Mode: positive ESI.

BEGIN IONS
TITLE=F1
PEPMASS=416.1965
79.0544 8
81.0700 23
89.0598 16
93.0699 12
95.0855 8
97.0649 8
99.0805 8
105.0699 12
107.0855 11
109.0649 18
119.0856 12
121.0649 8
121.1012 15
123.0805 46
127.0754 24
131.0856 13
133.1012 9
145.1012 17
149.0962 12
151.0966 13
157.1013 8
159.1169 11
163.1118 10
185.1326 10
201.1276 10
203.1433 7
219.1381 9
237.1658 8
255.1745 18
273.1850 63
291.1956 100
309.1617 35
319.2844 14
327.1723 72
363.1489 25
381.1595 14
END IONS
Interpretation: Losses from the precursor: H2O + NH3 to 381.1595. Small ions: 163.1118 C11H15O+, 159.1169 C12H15+, 157.1013 C12H13+, 151.0966 C6H15O4+, 149.0962 C10H13O+, 145.1012 C11H13+, 133.1012 C10H13+, 131.0856 C10H11+, 127.0754 C7H11O2+, 123.0805 C8H11O+, 121.1012 C9H13+, 121.0649 C8H9O+, 119.0856 C9H11+, 109.0649 C7H9O+, 107.0855 C8H11+, 105.0699 C8H9+, 99.0805 C6H11O+, 97.0649 C6H9O+, 95.0855 C7H11+, 93.0699 C7H9+, 89.0598 C4H9O2+, 81.0700 C6H9+, 79.0544 C6H7+. Possible markers: 89.0598 (polyethylene glycol unit). Retention time: 9.1 min.

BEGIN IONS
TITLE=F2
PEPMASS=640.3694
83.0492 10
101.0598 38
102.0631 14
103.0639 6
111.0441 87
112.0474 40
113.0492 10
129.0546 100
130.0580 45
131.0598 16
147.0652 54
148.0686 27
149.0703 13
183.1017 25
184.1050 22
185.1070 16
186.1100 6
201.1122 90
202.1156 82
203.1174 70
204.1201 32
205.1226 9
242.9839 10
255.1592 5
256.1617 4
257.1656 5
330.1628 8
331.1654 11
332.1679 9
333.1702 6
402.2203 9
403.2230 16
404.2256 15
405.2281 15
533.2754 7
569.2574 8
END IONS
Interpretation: Small ions: 147.0652 C6H11O4+, 111.0441 C6H7O2+, 101.0598 C5H9O2+, 83.0492 C5H7O+. Retention time: 9.4 min.

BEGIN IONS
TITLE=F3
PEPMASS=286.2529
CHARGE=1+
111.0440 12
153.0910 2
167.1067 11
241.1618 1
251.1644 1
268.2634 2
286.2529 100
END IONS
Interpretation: No annotation. Retention time: 9.1 min.

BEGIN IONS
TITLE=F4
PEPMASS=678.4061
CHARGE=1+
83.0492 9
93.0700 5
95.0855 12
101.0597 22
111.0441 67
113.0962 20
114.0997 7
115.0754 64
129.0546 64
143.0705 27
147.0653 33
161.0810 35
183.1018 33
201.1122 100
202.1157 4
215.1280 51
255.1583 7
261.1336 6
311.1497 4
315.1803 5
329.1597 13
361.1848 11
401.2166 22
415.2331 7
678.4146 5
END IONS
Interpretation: C33H60NO13+; most likely C33H56O13 as [M+NH4]+. No structure assigned. Retention time: 10.0 min.
Assigned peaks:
83.0492: C5H7O+
93.0700: C7H9+
95.0855: C7H11+
101.0597: C5H9O2+
111.0441: C6H7O2+
113.0962: C7H13O+
115.0754: C6H11O2+
143.0705: C7H11O3+
147.0653: C6H11O4+
161.0810: C7H13O4+
183.1018: C10H15O3+
201.1122: C10H17O4+
215.1280: C11H19O4+
255.1583: C14H23O4+
261.1336: C12H21O6+
311.1497: C16H23O6+
315.1803: C16H27O6+
329.1597: C16H25O7+
401.2166: C20H33O8+
415.2331: C21H35O8+

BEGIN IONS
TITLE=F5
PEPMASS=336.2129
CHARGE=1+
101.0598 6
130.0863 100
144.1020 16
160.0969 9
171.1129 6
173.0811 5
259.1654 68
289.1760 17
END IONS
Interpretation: Ion formula probably C14H30N3O6+. Retention time: 9.1 min.
Assigned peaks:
101.0598: C5H9O2+
130.0863: C6H12NO2+
144.1020: C7H14NO2+
160.0969: C7H14NO3+
171.1129: C8H15N2O2+
173.0811: C8H13O4+
259.1654: C12H23N2O4+ (C2H7NO2 lost)
289.1760: C13H25N2O5+ (CH5NO lost)

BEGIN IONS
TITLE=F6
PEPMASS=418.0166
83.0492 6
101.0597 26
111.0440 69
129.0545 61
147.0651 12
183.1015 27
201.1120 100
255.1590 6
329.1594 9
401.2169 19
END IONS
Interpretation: Small ions: 147.0651 C6H11O4+, 111.0440 C6H7O2+, 101.0597 C5H9O2+, 83.0492 C5H7O+. Retention time: 9.6 min.

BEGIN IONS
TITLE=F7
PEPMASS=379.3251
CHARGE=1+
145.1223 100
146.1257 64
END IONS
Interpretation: Ion formula probably C20H44NO5+. The selected precursor is its M+1 isotope peak. Retention time: 10.4 min.

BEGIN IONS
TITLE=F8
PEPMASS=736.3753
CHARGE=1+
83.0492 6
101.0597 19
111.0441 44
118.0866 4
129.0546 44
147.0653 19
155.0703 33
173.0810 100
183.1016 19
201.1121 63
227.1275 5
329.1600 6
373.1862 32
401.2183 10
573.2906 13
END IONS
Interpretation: C34H58NO16+; most likely C34H54O16 as [M+NH4]+. No structure assigned. Likely class: Carboxylic acids and derivatives. Retention time: 9.6 min.
Assigned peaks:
83.0492: C5H7O+
101.0597: C5H9O2+
111.0441: C6H7O2+
147.0653: C6H11O4+
155.0703: C8H11O3+
173.0810: C8H13O4+
183.1016: C10H15O3+
201.1121: C10H17O4+
227.1275: C12H19O4+
329.1600: C16H25O7+
373.1862: C18H29O8+
401.2183: C20H33O8+
573.2906: C28H45O12+

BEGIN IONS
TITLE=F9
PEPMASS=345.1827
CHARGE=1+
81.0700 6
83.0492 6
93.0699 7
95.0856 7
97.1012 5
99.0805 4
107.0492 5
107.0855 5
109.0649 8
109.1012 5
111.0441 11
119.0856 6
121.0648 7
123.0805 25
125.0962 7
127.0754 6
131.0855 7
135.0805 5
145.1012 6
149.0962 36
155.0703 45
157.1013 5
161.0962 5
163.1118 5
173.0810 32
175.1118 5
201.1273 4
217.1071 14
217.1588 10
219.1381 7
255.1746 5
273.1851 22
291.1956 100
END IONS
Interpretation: Small ions: 173.0810 C8H13O4+, 157.1013 C12H13+, 155.0703 C8H11O3+, 149.0962 C10H13O+, 145.1012 C11H13+, 131.0855 C10H11+, 127.0754 C7H11O2+, 125.0962 C8H13O+, 123.0805 C8H11O+, 121.0648 C8H9O+, 119.0856 C9H11+, 111.0441 C6H7O2+, 109.0649 C7H9O+, 97.1012 C7H13+, 95.0856 C7H11+, 93.0699 C7H9+, 83.0492 C5H7O+, 81.0700 C6H9+. Retention time: 8.7 min.

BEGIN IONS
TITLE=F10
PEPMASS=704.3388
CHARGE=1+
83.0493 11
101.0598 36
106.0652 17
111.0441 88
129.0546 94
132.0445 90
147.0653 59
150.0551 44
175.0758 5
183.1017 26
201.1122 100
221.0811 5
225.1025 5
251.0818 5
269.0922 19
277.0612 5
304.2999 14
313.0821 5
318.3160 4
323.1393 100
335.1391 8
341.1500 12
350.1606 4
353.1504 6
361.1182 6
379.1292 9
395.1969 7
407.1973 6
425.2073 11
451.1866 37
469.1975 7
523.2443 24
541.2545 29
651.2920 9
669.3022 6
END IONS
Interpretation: Small ions: 147.0653 C6H11O4+, 111.0441 C6H7O2+, 106.0652 C7H8N+, 101.0598 C5H9O2+, 83.0493 C5H7O+. Ranked ion formulas (unconfirmed): C35H50N3O12+, score 0.16. Retention time: 9.7 min.

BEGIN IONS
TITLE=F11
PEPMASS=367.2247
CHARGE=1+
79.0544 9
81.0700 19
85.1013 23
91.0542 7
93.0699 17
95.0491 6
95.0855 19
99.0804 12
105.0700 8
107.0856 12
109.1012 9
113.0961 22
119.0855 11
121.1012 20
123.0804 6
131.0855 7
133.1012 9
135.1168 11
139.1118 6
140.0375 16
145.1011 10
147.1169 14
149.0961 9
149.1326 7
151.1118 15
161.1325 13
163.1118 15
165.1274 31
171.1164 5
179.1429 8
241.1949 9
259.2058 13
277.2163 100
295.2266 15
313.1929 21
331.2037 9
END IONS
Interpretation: Ion formula probably C18H36ClO5+. Retention time: 8.8 min.
Assigned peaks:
79.0544: C6H7+
81.0700: C6H9+
85.1013: C6H13+
91.0542: C7H7+
93.0699: C7H9+
95.0491: C6H7O+
95.0855: C7H11+
99.0804: C6H11O+
105.0700: C8H9+
107.0856: C8H11+
109.1012: C8H13+
113.0961: C7H13O+
119.0855: C9H11+
121.1012: C9H13+
123.0804: C8H11O+
131.0855: C10H11+
133.1012: C10H13+
135.1168: C10H15+
139.1118: C9H15O+
145.1011: C11H13+
147.1169: C11H15+
149.0961: C10H13O+
149.1326: C11H17+
151.1118: C10H15O+
161.1325: C12H17+
163.1118: C11H15O+
165.1274: C11H17O+
171.1164: C13H15+
179.1429: C12H19O+
259.2058: C18H27O+
277.2163: C18H29O2+ (H7ClO3 lost)
295.2266: C18H31O3+ (H5ClO2 lost)
313.1929: C18H30ClO2+ (3 H2O lost)
331.2037: C18H32ClO3+ (2 H2O lost)

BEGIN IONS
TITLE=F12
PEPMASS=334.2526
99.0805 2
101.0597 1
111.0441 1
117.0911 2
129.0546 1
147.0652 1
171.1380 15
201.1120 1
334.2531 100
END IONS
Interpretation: Small ions: 171.1380 C10H19O2+, 117.0911 C6H13O2+, 111.0441 C6H7O2+, 101.0597 C5H9O2+, 99.0805 C6H11O+. Retention time: 9.7 min.

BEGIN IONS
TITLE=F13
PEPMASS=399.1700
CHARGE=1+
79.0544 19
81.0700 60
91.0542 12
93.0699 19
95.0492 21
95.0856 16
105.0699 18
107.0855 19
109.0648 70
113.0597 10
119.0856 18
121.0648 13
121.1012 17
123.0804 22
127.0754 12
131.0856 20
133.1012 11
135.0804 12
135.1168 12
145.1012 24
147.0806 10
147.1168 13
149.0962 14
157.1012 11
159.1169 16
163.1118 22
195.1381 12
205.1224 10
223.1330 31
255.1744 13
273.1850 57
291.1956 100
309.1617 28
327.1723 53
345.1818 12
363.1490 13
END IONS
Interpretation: Losses from the precursor: 2 H2O to 363.1490. Small ions: 163.1118 C11H15O+, 159.1169 C12H15+, 157.1012 C12H13+, 149.0962 C10H13O+, 147.1168 C11H15+, 145.1012 C11H13+, 135.1168 C10H15+, 135.0804 C9H11O+, 133.1012 C10H13+, 131.0856 C10H11+, 127.0754 C7H11O2+, 123.0804 C8H11O+, 121.1012 C9H13+, 121.0648 C8H9O+, 119.0856 C9H11+, 113.0597 C6H9O2+, 109.0648 C7H9O+, 107.0855 C8H11+, 105.0699 C8H9+, 95.0856 C7H11+, 95.0492 C6H7O+, 93.0699 C7H9+, 91.0542 C7H7+, 81.0700 C6H9+, 79.0544 C6H7+. Retention time: 9.2 min.

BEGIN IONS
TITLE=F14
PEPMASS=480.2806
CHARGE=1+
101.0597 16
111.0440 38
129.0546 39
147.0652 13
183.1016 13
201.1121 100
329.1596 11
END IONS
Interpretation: [M+NH4]+ of C22H38O10; a weak lead is O=C(CCCCC(=O)OCCCCOC(=O)CCC(=O)OCCCCO)OCCCCO or something close to it. Retention time: 9.1 min.
Assigned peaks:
101.0597: C5H9O2+
111.0440: C6H7O2+
147.0652: C6H11O4+
183.1016: C10H15O3+
201.1121: C10H17O4+

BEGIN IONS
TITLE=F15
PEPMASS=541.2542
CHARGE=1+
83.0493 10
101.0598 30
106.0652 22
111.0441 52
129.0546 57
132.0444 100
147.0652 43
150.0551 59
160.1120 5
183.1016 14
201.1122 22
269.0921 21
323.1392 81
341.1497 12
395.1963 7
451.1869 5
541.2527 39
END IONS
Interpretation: Ion formula probably C29H37N2O8+. Another ion of the same compound would help confirm this. Retention time: 9.1 min.
Assigned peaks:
83.0493: C5H7O+
101.0598: C5H9O2+
106.0652: C7H8N+
111.0441: C6H7O2+
132.0444: C8H6NO+
147.0652: C6H11O4+
150.0551: C8H8NO2+
160.1120: C11H14N+
183.1016: C10H15O3+
201.1122: C10H17O4+
269.0921: C15H13N2O3+
323.1392: C19H19N2O3+
341.1497: C19H21N2O4+
395.1963: C23H27N2O4+
451.1869: C25H27N2O6+ (C4H10O2 lost)
541.2527: C29H37N2O8+ precursor

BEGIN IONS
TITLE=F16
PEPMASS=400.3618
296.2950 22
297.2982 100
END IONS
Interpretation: Ion formula probably C23H47N2O3+. The selected precursor is its M+1 isotope peak. Retention time: 10.2 min.

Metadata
Source given for the study: environmental samples
Mass spectrometer: Q Exactive
Study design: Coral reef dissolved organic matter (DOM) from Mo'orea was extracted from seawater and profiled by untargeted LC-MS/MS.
Material: seawater DOM (PPL extract)
Setting: coral reef, Mo'orea
Method: Q Exactive LC-MS/MS, PPL extract
Title: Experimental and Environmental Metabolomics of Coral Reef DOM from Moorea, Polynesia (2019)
